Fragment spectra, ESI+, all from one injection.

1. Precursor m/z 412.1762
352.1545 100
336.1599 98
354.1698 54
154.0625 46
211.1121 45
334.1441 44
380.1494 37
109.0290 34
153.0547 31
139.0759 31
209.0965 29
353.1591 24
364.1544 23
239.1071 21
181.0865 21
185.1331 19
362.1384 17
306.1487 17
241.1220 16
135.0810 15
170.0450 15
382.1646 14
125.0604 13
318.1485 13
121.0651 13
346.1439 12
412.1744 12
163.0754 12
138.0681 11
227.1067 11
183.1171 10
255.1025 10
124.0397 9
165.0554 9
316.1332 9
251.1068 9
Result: Likely metal adduct ion. (p = 0.59). tR 6.0 min.

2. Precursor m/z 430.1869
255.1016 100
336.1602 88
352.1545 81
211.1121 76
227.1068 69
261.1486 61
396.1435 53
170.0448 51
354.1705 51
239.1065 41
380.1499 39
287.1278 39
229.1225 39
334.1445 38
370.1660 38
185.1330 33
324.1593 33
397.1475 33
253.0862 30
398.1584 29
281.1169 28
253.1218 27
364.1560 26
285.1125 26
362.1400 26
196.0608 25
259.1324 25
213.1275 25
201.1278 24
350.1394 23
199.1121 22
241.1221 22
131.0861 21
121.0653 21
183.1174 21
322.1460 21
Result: Reads as calcium adduct ion (CaC16H37NO7Cl+). (p = 0.64). tR 5.9 min.

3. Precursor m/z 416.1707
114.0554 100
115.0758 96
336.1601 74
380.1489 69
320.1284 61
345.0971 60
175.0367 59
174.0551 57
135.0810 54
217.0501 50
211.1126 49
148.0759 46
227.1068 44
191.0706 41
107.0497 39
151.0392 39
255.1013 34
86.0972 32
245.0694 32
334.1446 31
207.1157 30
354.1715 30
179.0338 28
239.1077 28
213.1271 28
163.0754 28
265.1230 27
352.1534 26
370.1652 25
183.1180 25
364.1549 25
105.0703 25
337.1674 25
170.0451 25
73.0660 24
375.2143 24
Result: Reads as calcium adduct ion (CaC17H29N4O4Na+). (p = 0.59). tR 6.1 min.

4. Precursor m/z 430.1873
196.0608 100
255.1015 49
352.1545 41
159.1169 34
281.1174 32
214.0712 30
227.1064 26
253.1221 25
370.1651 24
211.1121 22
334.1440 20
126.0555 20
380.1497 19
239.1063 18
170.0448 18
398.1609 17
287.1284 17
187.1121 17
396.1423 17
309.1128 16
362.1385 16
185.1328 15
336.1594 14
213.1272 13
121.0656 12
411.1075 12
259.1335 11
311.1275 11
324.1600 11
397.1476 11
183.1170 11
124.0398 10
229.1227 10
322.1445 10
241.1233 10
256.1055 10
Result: Reads as calcium adduct ion (CaC16H37NO7Cl+). (p = 0.64). tR 6.1 min.

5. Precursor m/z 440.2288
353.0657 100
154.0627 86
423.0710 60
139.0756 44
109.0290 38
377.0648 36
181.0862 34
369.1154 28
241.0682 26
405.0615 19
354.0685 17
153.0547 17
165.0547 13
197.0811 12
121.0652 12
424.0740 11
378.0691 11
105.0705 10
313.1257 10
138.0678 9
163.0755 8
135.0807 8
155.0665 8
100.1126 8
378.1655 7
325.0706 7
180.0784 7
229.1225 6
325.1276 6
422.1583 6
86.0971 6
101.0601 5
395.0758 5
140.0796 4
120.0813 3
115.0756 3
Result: Small ions: 109.0290 C6H5O2+, 105.0705 C8H9+, 100.1126 C6H14N+, 86.0971 C5H12N+. Formula: undetermined. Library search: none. tR 5.9 min.

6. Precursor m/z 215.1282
101.0605 100 C5H9O2+
115.0758 36 C6H11O2+
73.0658 17 C4H9O+
215.1283 13 C11H19O4+ precursor
109.0289 7 C6H5O2+
69.0709 7 C5H9+
87.0449 7 C4H7O2+
101.0240 7 C4H5O3+
117.0550 6 C5H9O3+ loss of C6H10O
102.0637 5
115.0396 5 C5H7O3+
83.0499 4 C5H7O+
55.0553 4 C4H7+
97.1019 4 C7H13+
113.0964 4
111.0445 4
99.0449 3
95.0863 3
57.0347 3
116.0793 3
145.0499 3
71.0866 3
129.0548 3
97.0656 3
125.0603 3
86.0973 3
196.0598 2
208.9969 2
88.0767 2
71.0502 2
168.1383 2
72.0818 2
116.0710 2
56.9659 2
100.9918 2
143.0720 2
Result: Ion formula probably C11H19O4+. (p = 0.53). tR 6.0 min.

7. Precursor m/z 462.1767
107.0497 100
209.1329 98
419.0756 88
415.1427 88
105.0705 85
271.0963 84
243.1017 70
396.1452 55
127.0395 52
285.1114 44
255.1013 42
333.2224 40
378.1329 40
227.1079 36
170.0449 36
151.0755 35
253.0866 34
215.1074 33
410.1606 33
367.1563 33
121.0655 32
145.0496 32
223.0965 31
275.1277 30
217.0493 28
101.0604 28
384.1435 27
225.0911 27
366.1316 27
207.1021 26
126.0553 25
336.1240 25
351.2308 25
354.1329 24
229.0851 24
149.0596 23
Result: Small ions: 121.0655 C8H9O+, 107.0497 C7H7O+, 105.0705 C8H9+, 101.0604 C5H9O2+. Formula: undetermined. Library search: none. tR 6.0 min.

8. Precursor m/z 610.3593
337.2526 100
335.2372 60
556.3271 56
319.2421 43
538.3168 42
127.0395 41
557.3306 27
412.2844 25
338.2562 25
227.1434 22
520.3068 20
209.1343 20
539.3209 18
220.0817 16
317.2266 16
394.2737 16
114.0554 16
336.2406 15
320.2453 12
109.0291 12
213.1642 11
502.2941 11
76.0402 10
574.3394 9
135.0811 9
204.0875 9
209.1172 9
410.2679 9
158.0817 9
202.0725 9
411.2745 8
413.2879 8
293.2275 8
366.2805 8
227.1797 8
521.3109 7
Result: Small ions: 135.0811 C9H11O+, 114.0554 C5H8NO2+, 109.0291 C6H5O2+, 76.0402 C2H6NO2+. Candidate ion formulas, none certain: C32H52NO10+, score 0.38. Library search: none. tR 6.1 min.

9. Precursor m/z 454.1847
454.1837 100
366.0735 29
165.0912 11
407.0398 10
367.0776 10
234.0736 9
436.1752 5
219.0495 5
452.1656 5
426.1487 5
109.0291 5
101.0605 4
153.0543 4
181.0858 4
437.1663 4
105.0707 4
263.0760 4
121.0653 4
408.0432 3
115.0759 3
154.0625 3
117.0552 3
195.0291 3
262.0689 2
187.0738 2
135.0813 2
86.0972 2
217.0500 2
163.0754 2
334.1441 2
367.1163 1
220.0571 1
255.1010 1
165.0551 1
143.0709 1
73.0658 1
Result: Losses from the precursor: H2O to 436.1752. Small ions: 135.0813 C9H11O+, 117.0552 C5H9O3+, 109.0291 C6H5O2+, 105.0707 C8H9+, 101.0605 C5H9O2+, 86.0972 C5H12N+. Formula: undetermined. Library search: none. tR 6.0 min.

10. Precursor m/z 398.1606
207.1139 100
379.0815 98
121.0653 98 C8H9O+
380.1491 79 C22H22NO5+ loss of H2O
101.0605 79 C5H9O2+
154.0625 70 C8H10O3+•
211.1110 66
336.1591 62 C21H22NO3+ loss of CH2O3
109.0290 61 C6H5O2+
352.1542 58 C21H22NO4+ loss of CH2O2
105.0705 51 C8H9+
334.1433 50 C21H20NO3+ loss of CH2O2 + H2O
135.0814 44 C9H11O+
107.0496 42 C7H7O+
239.1072 41 C16H15O2+
139.0760 39 C8H11O2+
381.0594 39
170.0448 37 C7H8NO4+
72.0817 37 C4H10N+
129.0555 36 C6H9O3+
168.0659 34 C8H10NO3+
318.1473 34 C18H22O5+•
155.0658 33
117.0553 32 C5H9O3+
73.0657 32 C4H9O+
181.0869 31 C10H13O3+
163.0757 31 C10H11O2+
225.0886 31
115.0755 30 C6H11O2+
150.0554 30 C8H8NO2+
253.1229 29 C17H17O2+
218.0801 29
124.0401 29 C6H6NO2+
111.0444 29 C6H7O2+
86.0973 28 C5H12N+
398.1578 27 C22H24NO6+ precursor
Result: Ion C22H24NO6+, likely [M+H]+ of C22H23NO6; structure open. A better scan would help confirm this. (p = 0.86). tR 6.0 min.

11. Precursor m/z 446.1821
396.1443 100 C22H22NO6+ loss of CH6O2
446.1812 95 C23H28NO8+ precursor
271.0964 83 C16H15O4+
253.0859 70 C16H13O3+
243.1012 65 C15H15O3+
127.0394 62 C6H7O3+
285.1124 58 C17H17O4+
350.1383 54 C21H20NO4+ loss of C2H8O4
255.1013 53 C16H15O3+
378.1338 52 C22H20NO5+ loss of CH8O3
368.1494 51 C21H22NO5+ loss of C2H6O3
227.1067 49 C15H15O2+
109.0653 47 C7H9O+
410.1588 45 C23H24NO6+ loss of 2 H2O
428.1714 41 C23H26NO7+ loss of H2O
145.0496 39 C6H9O4+
352.1564 39 C21H22NO4+ loss of C2H6O4
414.1547 38 C22H24NO7+ loss of CH4O
201.0908 38 C13H13O2+
215.1065 37 C14H15O2+
354.1342 37 C20H20NO5+ loss of C3H8O3
229.0865 37 C14H13O3+
187.1122 37 C13H15O+
170.0452 34 C7H8NO4+
308.1287 33 C19H18NO3+
225.0913 33 C15H13O2+
233.1170 31 C14H17O3+
239.1075 30 C16H15O2+
257.1181 30 C16H17O3+
173.0962 29 C12H13O+
338.1387 29 C20H20NO4+
281.1171 29 C18H17O3+
397.1467 29
149.0964 28 C10H13O+
326.1400 28 C19H20NO4+
199.1118 28 C14H15O+
Result: Ion formula probably C23H28NO8+. (p = 0.79). tR 6.0 min.

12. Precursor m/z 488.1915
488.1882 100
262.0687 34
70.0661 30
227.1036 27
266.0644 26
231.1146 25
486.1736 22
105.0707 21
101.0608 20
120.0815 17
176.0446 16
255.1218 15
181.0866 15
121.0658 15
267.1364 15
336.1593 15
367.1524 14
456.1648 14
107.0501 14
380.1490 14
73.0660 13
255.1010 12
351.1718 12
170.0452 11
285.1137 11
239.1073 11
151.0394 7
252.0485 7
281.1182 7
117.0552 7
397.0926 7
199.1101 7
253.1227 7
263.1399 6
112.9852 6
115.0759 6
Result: Losses from the precursor: C8H13NO5 to 285.1137. Small ions: 121.0658 C8H9O+, 120.0815 C8H10N+, 117.0552 C5H9O3+, 115.0759 C6H11O2+, 107.0501 C7H7O+, 105.0707 C8H9+, 101.0608 C5H9O2+, 73.0660 C4H9O+, 70.0661 C4H8N+. Formula: undetermined. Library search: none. tR 6.0 min.

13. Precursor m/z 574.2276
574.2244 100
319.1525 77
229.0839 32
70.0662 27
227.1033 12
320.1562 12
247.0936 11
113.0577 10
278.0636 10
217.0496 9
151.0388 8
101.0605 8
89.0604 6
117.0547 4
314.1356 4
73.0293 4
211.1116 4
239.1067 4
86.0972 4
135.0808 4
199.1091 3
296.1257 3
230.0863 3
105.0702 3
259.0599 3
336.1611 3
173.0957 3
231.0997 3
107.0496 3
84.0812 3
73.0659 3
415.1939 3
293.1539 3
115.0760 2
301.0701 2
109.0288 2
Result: Small ions: 117.0547 C5H9O3+, 101.0605 C5H9O2+, 89.0604 C4H9O2+, 70.0662 C4H8N+. Formula: undetermined. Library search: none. tR 6.0 min.

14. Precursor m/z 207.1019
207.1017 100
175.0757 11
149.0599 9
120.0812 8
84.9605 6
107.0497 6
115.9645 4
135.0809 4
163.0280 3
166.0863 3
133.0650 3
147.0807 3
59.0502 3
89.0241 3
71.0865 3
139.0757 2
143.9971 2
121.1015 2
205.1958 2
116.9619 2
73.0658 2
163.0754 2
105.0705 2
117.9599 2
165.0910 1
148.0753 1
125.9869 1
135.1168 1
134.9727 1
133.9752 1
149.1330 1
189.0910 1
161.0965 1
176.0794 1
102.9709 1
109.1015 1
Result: Losses from the precursor: CH4O to 175.0757, C2H2O to 165.0910, C2H4O2 to 147.0807, C3H2O3 to 121.1015. Small ions: 135.1168 C10H15+, 121.1015 C9H13+, 109.1015 C8H13+, 107.0497 C7H7O+, 105.0705 C8H9+, 89.0241 C3H5O3+, 73.0658 C4H9O+, 71.0865 C5H11+, 59.0502 C3H7O+. Formula: undetermined. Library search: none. tR 5.9 min.

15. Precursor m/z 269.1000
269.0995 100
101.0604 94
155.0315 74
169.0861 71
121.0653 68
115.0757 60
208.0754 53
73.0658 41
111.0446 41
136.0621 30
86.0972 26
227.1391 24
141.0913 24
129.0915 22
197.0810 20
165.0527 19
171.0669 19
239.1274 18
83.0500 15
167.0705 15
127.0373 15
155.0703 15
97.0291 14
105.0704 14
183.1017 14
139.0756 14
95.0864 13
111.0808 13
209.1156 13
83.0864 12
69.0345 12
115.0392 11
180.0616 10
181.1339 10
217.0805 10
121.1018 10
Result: Small ions: 115.0392 C5H7O3+, 105.0704 C8H9+, 101.0604 C5H9O2+, 97.0291 C5H5O2+, 95.0864 C7H11+, 86.0972 C5H12N+, 83.0864 C6H11+, 83.0500 C5H7O+, 73.0658 C4H9O+, 69.0345 C4H5O+. Formula: undetermined. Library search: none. tR 6.0 min.

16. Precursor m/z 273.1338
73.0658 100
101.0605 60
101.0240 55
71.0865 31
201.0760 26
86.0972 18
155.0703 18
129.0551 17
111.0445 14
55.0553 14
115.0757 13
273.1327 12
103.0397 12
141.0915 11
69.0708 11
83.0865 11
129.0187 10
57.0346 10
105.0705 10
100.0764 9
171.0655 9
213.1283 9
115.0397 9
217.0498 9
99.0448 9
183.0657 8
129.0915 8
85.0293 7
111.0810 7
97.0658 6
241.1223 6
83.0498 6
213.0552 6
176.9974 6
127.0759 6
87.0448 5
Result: Losses from the precursor: C5H8O4 to 141.0915. Small ions: 115.0397 C5H7O3+, 111.0810 C7H11O+, 105.0705 C8H9+, 103.0397 C4H7O3+, 101.0605 C5H9O2+, 101.0240 C4H5O3+, 100.0764 C5H10NO+, 99.0448 C5H7O2+, 97.0658 C6H9O+, 87.0448 C4H7O2+, 86.0972 C5H12N+, 85.0293 C4H5O2+, 83.0865 C6H11+, 83.0498 C5H7O+, 73.0658 C4H9O+, 71.0865 C5H11+, 69.0708 C5H9+, 57.0346 C3H5O+, 55.0553 C4H7+. Formula: undetermined. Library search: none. tR 5.9 min.

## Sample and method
Source: Fusarium fujikuroi
Mass spectrometer: Q Exactive
Treatment: unconditioned medium control
Material: culture extract
Medium: low-nitrogen ICI medium (6 mM NH4NO3)
Project: Fusarium
